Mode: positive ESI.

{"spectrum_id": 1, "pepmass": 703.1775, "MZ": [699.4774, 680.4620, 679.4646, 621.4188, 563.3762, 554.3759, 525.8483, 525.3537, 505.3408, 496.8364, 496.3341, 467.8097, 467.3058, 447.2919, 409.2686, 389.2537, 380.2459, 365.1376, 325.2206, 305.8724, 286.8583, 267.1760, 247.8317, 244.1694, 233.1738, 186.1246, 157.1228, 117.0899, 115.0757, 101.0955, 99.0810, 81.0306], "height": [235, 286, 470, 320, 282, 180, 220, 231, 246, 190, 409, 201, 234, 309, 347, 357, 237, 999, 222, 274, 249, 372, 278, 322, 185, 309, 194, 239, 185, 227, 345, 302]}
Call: Small ions: 115.0757 C6H11O2+, 99.0810 C6H11O+. Observed at 10.6 min.

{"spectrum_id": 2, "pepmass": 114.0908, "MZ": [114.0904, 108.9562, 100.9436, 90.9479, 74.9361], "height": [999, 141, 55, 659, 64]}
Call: Likely inorganic or metal-containing ion. This scan alone may not settle the call. Observed at 12.8 min.

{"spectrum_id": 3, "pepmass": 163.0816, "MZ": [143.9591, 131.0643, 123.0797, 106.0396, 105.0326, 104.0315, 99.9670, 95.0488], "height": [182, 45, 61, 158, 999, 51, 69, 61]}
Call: Unassigned. Observed at 12.6 min.

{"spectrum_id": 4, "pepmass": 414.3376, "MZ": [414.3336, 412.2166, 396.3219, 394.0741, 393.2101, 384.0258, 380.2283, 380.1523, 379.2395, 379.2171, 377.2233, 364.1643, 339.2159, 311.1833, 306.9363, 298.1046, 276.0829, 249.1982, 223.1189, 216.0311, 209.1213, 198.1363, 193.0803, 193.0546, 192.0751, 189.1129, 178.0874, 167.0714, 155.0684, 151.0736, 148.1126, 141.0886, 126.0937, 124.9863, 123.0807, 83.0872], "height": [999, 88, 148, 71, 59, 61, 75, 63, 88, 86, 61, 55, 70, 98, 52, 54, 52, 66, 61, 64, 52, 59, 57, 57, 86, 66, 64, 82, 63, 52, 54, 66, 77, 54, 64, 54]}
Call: Ion formula probably C27H44NO2+. This scan alone may not settle the call. Observed at 3.7 min.

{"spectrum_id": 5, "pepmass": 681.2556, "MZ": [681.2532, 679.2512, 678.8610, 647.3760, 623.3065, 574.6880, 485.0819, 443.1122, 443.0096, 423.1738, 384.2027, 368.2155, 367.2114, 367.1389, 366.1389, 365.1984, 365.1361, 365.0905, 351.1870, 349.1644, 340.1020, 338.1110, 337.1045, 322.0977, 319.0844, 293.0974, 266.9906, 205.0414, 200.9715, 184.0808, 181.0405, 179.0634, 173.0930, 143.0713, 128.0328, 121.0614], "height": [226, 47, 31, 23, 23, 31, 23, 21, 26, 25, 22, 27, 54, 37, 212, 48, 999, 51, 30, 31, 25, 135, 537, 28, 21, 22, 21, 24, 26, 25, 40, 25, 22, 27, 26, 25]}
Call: Ion formula probably C34H42NaO13+. Another ion of the same compound would help confirm this. Observed at 3.5 min.
Peaks: 337.1045 C18H18NaO5+ | 338.1110 C18H19NaO5+• | 367.2114 C20H31O6+

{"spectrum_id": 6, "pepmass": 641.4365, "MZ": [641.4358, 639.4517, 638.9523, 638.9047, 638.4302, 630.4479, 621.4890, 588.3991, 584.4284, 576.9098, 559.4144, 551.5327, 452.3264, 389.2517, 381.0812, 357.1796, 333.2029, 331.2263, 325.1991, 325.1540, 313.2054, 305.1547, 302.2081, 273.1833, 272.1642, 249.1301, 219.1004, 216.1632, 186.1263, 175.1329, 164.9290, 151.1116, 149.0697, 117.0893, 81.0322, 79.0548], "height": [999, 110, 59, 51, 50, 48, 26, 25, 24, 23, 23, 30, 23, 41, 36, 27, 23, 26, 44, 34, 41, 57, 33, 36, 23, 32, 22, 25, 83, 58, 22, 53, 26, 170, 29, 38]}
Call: Small ions: 151.1116 C10H15O+, 79.0548 C6H7+. Observed at 7.6 min.

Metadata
Source: Homo sapiens
Mass spectrometer: maXis
This injection: material: feces
Study: Danone fermentation study
